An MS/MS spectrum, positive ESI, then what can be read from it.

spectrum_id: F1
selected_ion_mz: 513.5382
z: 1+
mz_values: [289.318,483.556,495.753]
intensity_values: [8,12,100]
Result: Likely inorganic or metal-containing ion. A better scan would help confirm this. Confidence 0.78. Observed at 19.8 min.

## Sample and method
Source: Homo sapiens
Instrument: LTQ Orbitrap Velos
Preparation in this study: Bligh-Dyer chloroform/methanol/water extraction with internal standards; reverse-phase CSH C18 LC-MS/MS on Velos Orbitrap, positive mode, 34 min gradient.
Run details: time: 48 h; material: cells; treatment: viral protein orf8 plasmid; strain: HEK293T
Title: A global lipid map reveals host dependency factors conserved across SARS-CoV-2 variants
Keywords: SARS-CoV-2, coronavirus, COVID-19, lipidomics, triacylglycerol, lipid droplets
